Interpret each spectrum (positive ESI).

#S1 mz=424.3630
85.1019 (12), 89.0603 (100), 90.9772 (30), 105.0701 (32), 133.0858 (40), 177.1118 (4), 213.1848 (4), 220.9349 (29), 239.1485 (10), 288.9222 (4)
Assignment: Likely Laureth-5, CCCCCCCCCCCCOCCOCCOCCOCCOCCO or a close isomer (C22H46O6, [M+NH4]+). Class: Organooxygen compounds. (p = 0.72). Retention time: 167 s.
Candidates for C22H46O6 [M+NH4]+, with the chance of each: Laureth-5, CCCCCCCCCCCCOCCOCCOCCOCCOCCO 0.36; CCCCCCCCCCC(C)OCCOCCOCCOCCOCCO 0.17; CCCCCCCCCC(CC)OCCOCCOCCOCCOCCO 0.09; CCCCCCCC(CCCC)OCCOCCOCCOCCOCCO 0.04; something else 0.34
Peak assignments: 85.1019 C6H13+; 105.0701 C8H9+

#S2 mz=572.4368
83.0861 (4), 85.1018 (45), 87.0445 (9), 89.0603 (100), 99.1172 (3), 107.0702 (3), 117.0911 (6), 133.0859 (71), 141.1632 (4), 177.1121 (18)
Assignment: Tentatively CCCCCCCCCCOCCOCCOCCOCCOCCOCCOCCOCCOCCO or a related isomer (C28H58O10, [M+NH4]+). Class: Organooxygen compounds. (p = 0.52). Retention time: 168 s.
Candidates for C28H58O10 [M+NH4]+, with the chance of each: CCCCCCCCCCOCCOCCOCCOCCOCCOCCOCCOCCOCCO 0.32; CC(C)CCCCCCCOCCOCCOCCOCCOCCOCCOCCOCCOCCO 0.04; something else 0.64
Peak assignments: 83.0861 C6H11+; 85.1018 C6H13+; 87.0445 C4H7O2+; 89.0603 C4H9O2+; 117.0911 C6H13O2+; 133.0859 C6H13O3+; 177.1121 C8H17O4+

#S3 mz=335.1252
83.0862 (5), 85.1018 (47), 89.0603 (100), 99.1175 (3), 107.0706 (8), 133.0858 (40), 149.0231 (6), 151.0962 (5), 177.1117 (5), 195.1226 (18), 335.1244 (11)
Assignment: Likely formula C19H20O4 ([M+Na]+, ion C19H20NaO4+). This ion alone may not settle the call. (p = 0.71). Retention time: 169 s.
Peak assignments: 83.0862 C6H11+; 85.1018 C6H13+; 107.0706 C4H11O3+; 149.0231 C8H5O3+; 335.1244 C19H20NaO4+ precursor

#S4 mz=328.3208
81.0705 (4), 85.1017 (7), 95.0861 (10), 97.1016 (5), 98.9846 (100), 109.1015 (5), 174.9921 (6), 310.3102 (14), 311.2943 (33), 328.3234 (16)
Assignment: Composition C20H42NO2+; not identified further. Much of the strong signal is not assigned to this ion. Retention time: 170 s.

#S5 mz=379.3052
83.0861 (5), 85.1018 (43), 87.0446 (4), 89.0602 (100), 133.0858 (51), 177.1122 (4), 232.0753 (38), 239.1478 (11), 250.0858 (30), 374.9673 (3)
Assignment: Tentatively 2-[2-[2-[2-(2-decoxyethoxy)ethoxy]ethoxy]ethoxy]ethanol, CCCCCCCCCCOCCOCCOCCOCCOCCO or a related isomer (C20H42O6, [M+H]+). Class: Organooxygen compounds. (p = 0.51). Retention time: 170 s.
Candidates for C20H42O6 [M+H]+, with the chance of each: 2-[2-[2-[2-(2-decoxyethoxy)ethoxy]ethoxy]ethoxy]ethanol, CCCCCCCCCCOCCOCCOCCOCCOCCO 0.36; CCCCCCC(C)CCOCCOCCOCCOCCOCCO 0.06; something else 0.58
Peak assignments: 83.0861 C6H11+; 85.1018 C6H13+; 89.0602 C4H9O2+; 133.0858 C6H13O3+

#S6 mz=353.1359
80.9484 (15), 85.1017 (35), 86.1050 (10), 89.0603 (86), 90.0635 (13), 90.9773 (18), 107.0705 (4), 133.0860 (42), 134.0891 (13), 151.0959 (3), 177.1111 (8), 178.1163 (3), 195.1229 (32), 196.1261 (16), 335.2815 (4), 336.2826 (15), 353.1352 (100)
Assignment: Small ions: 133.0860 C6H13O3+, 107.0705 C4H11O3+, 89.0603 C4H9O2+, 85.1017 C6H13+. Retention time: 171 s.

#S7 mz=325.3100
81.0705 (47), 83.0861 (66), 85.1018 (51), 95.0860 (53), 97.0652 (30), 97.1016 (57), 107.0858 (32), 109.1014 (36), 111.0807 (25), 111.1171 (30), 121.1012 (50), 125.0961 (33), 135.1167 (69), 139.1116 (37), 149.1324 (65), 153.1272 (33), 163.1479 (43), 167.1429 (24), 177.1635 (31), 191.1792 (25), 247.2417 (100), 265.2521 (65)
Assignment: Composition C21H41O2+; not identified further. Class: Fatty Acyls. (p = 1.00). Retention time: 173 s.
Peak assignments: 81.0705 C6H9+; 83.0861 C6H11+; 85.1018 C6H13+; 95.0860 C7H11+; 97.0652 C6H9O+; 97.1016 C7H13+; 107.0858 C8H11+; 109.1014 C8H13+; 111.0807 C7H11O+; 111.1171 C8H15+; 121.1012 C9H13+; 125.0961 C8H13O+; 135.1167 C10H15+; 139.1116 C9H15O+; 149.1324 C11H17+; 153.1272 C10H17O+; 163.1479 C12H19+; 167.1429 C11H19O+; 177.1635 C13H21+

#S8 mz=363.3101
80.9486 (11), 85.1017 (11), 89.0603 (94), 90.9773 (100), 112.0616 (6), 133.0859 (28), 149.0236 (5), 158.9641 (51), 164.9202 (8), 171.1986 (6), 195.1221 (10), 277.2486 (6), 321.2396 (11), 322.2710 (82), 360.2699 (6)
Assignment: Tentative composition C20H43O5+. The call may need more than this one scan. Retention time: 174 s.

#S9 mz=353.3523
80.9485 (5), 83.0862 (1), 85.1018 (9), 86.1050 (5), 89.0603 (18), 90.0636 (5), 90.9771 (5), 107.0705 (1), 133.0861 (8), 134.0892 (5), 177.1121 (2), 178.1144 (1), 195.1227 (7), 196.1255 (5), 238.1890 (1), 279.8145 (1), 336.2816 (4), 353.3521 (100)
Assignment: Small ions: 133.0861 C6H13O3+, 107.0705 C4H11O3+, 89.0603 C4H9O2+, 85.1018 C6H13+, 83.0862 C6H11+. Retention time: 175 s.

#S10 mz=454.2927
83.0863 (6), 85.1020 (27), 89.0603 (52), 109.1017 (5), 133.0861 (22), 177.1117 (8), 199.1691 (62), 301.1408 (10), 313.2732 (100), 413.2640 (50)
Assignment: Composition C21H45NO7P+; not identified further. (p = 1.00). Retention time: 177 s.
Peak assignments: 83.0863 C6H11+; 85.1020 C6H13+; 89.0603 C4H9O2+; 109.1017 C8H13+; 133.0861 C6H13O3+; 199.1691 C12H23O2+

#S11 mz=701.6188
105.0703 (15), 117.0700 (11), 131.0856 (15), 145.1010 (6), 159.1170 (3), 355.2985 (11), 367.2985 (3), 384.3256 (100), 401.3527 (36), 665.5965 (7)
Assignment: Tentative composition C44H81N2O4+. Class: Fatty Acyls. (p = 0.67). Retention time: 179 s.
Candidates for C44H80N2O4 [M+H]+, with the chance of each: CCCCCCC(O)CCCCCCCCCCC(=O)NCc1cccc(CNC(=O)CCCCCCCCCCC(O)CCCCCC)c1 0.33; something else 0.67
Peak assignments: 105.0703 C8H9+; 117.0700 C9H9+; 131.0856 C10H11+; 145.1010 C11H13+

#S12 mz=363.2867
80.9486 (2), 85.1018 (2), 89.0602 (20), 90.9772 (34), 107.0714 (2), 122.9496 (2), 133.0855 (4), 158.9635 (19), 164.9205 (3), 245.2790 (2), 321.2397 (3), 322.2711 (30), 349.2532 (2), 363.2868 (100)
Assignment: Composition C21H40NaO3+; not identified further. This ion alone may not settle the call. Retention time: 180 s.

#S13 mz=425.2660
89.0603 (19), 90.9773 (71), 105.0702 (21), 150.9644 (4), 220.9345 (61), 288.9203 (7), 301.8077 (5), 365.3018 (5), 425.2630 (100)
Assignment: Small ions: 105.0702 C8H9+, 89.0603 C4H9O2+. Retention time: 187 s.

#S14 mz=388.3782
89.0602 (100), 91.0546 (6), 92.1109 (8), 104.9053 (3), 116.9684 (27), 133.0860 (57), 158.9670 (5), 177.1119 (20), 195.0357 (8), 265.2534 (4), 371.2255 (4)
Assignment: Small ions: 133.0860 C6H13O3+, 91.0546 C7H7+, 89.0602 C4H9O2+. Retention time: 188 s.

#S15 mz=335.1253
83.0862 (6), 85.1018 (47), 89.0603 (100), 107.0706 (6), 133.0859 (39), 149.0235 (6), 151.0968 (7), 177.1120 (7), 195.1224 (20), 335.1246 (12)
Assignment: Tentatively c1cc(OCC2CO2)ccc1Cc1ccc(OCC2CO2)cc1 or a related isomer (C19H20O4, [M+Na]+). This ion alone may not settle the call. (p = 0.53). Retention time: 190 s.
Peak assignments: 83.0862 C6H11+; 85.1018 C6H13+; 107.0706 C4H11O3+; 149.0235 C8H5O3+; 335.1246 C19H20NaO4+ precursor

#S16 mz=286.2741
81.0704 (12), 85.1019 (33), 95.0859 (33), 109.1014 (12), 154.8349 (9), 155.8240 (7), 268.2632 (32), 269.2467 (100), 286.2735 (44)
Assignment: Composition C17H36NO2+; not identified further. Retention time: 190 s.

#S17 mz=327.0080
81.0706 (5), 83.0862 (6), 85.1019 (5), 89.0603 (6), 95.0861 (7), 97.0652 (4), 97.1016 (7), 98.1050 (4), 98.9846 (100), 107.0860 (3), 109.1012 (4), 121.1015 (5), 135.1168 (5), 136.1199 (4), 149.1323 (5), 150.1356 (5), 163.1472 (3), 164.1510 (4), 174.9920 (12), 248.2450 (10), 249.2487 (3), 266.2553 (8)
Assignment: Likely formula C9H18Cl3O4P ([M+H]+, ion C9H19Cl3O4P+). (p = 0.81). Retention time: 191 s.
Candidates for C9H18Cl3O4P [M+H]+, with the chance of each: Tris(1-chloro-2-propyl)phosphate, CC(CCl)OP(=O)(OC(C)CCl)OC(C)CCl 0.21; Tris(2-chloropropyl) phosphate, CC(Cl)COP(=O)(OCC(C)Cl)OCC(C)Cl 0.07; something else 0.72
Peak assignments: 81.0706 C6H9+; 83.0862 C6H11+; 85.1019 C6H13+; 95.0861 C7H11+; 97.1016 C7H13+; 121.1015 C9H13+

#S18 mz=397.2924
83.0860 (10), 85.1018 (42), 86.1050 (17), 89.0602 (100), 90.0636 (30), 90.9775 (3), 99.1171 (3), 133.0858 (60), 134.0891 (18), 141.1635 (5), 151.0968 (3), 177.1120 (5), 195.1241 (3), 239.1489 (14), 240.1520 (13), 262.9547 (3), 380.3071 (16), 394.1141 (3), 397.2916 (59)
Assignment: Small ions: 89.0602 C4H9O2+, 85.1018 C6H13+, 83.0860 C6H11+. Retention time: 192 s.

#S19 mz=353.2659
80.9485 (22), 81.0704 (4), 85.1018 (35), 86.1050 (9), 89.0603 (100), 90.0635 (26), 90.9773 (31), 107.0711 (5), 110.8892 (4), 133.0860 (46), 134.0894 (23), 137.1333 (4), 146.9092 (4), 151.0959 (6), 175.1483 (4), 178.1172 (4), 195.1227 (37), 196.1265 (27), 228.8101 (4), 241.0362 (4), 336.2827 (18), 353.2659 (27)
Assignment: Small ions: 133.0860 C6H13O3+, 107.0711 C4H11O3+, 89.0603 C4H9O2+, 85.1018 C6H13+. Retention time: 194 s.

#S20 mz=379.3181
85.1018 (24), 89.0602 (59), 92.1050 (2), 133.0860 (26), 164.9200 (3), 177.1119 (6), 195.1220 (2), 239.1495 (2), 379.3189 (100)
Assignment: Tentative composition C22H44NaO3+. (p = 0.59). Retention time: 195 s.
Peak assignments: 85.1018 C6H13+; 379.3189 C22H44NaO3+ precursor

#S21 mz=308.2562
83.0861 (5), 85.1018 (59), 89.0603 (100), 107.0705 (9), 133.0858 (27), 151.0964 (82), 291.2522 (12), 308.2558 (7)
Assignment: Tentatively Pentadecanoyl Ethanolamide, CCCCCCCCCCCCCCC(=O)NCCO or a related isomer (C17H35NO2, [M+Na]+). This ion alone may not settle the call. (p = 0.65). Retention time: 196 s.
Peak assignments: 83.0861 C6H11+; 85.1018 C6H13+; 308.2558 C17H35NNaO2+ precursor

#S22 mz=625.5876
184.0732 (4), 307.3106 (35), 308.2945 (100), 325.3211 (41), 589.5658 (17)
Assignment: Composition C38H77N2O4+; not identified further. Retention time: 197 s.

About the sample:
Sample origin: Homo sapiens
Instrument: Exactive (Thermo Scientific)
Sample: material: hepatoma cells; strain: HepG2; extract: chloroform/methanol; treatment: palmitate
Title: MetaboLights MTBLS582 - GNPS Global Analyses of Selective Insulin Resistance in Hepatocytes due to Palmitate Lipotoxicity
